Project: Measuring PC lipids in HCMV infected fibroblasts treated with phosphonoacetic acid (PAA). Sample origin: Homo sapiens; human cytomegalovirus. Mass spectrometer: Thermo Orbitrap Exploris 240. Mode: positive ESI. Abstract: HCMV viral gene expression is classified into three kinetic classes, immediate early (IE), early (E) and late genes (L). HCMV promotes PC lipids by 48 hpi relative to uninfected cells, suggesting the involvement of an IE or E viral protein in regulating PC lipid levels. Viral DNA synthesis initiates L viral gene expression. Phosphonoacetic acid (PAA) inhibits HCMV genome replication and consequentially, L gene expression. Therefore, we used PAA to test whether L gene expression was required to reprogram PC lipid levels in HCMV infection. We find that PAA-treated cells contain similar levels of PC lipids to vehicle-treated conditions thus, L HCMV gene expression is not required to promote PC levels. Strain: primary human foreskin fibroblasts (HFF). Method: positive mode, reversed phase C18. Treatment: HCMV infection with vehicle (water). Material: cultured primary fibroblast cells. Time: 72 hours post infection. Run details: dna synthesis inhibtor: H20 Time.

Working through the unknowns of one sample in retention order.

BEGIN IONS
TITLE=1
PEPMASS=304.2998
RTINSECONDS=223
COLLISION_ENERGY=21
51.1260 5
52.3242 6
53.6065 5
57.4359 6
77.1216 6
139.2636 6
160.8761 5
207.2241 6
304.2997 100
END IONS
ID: Ion formula probably C21H38N+. A better scan would help confirm this.

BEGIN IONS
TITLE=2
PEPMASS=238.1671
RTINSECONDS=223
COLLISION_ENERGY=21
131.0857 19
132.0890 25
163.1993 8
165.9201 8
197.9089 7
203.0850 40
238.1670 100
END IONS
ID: The ion is C18H21+. What was isolated is the M+1 isotope of that ion. The spectrum may be mixed.

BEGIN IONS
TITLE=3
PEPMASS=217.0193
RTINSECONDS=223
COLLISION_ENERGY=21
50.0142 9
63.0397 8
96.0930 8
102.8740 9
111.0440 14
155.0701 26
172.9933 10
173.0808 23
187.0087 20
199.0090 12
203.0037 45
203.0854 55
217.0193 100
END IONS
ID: Losses from the precursor: H2O to 199.0090, CH2O to 187.0087.

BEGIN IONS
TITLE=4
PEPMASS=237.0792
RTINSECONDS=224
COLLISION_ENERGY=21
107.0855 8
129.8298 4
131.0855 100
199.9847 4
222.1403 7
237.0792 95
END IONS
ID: Formula candidates: C12H14ClN2O+ (66% of fragment height). The spectrum may be mixed.

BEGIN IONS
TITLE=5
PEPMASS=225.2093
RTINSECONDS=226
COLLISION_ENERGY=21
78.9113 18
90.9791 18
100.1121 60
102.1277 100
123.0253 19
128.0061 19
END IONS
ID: Unknown. The spectrum may be mixed.

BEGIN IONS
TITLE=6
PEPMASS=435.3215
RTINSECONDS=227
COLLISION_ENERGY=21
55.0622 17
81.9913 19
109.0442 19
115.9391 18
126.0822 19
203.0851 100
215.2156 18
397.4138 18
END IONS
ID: Formula candidates: C25H43N2O4+ (25% of fragment height).

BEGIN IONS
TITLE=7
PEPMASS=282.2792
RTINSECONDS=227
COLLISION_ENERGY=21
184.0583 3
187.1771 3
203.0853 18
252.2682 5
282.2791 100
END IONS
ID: Ion formula probably C18H36NO+.

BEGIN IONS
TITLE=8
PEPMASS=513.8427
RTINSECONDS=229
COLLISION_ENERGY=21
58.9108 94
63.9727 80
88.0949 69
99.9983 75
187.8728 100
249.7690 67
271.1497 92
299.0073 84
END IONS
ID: Reads as inorganic or metal-containing ion. A better scan would help confirm this. Estimated probability 0.78.

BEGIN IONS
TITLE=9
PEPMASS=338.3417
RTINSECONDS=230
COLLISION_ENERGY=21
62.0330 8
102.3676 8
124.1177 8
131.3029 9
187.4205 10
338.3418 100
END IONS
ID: Ion formula probably C22H44NO+. A better scan would help confirm this.

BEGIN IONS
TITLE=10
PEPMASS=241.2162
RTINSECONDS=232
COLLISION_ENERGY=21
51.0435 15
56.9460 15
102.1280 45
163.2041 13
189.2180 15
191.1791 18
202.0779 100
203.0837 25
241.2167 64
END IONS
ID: Ion formula probably C15H29O2+. A better scan would help confirm this. Some main peaks are unassigned, so the spectrum may be mixed.

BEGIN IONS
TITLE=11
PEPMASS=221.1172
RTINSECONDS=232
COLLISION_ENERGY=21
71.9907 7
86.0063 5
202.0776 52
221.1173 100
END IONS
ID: Ion formula probably C13H17O3+. May be an in-source fragment.

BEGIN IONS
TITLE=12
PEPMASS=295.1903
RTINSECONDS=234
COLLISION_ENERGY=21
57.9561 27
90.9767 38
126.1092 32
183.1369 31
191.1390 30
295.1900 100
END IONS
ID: Ion formula probably C17H27O4+. This ion alone may not settle the call. The spectrum may be mixed.

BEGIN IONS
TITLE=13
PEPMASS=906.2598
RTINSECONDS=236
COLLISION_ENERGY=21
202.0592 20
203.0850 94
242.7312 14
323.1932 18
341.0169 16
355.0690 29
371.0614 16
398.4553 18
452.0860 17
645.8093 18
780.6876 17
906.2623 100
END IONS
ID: Reads as siloxane background ion. A better scan would help confirm this. Estimated probability 0.93.

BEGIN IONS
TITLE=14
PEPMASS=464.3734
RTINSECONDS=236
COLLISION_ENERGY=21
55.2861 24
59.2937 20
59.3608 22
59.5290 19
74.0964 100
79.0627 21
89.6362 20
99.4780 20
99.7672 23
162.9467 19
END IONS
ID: Ion formula probably C28H50NO4+. Some main peaks are unassigned, so the spectrum may be mixed.

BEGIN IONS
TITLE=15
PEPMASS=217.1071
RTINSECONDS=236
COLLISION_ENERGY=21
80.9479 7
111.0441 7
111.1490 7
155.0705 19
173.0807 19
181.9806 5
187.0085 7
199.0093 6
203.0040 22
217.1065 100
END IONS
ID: Ion formula probably C10H17O5+. A better scan would help confirm this. The spectrum may be mixed.

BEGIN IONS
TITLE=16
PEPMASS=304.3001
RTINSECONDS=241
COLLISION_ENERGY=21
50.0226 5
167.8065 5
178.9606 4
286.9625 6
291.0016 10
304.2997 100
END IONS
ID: The ion is C21H38N+. A better scan would help confirm this.

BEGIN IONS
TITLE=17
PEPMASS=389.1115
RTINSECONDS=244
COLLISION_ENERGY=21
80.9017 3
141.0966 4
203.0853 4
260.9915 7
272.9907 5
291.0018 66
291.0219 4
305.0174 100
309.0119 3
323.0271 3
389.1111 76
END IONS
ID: Reads as metal adduct ion. Estimated probability 0.75.

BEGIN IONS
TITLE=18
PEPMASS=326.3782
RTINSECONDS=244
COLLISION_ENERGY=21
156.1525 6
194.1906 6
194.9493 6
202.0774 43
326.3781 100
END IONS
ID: Ion formula probably C22H48N+.

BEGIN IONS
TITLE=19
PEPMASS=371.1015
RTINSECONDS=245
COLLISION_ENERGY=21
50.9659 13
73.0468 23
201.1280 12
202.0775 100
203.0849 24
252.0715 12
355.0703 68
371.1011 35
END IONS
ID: Reads as siloxane background ion. A better scan would help confirm this. Estimated probability 0.93.
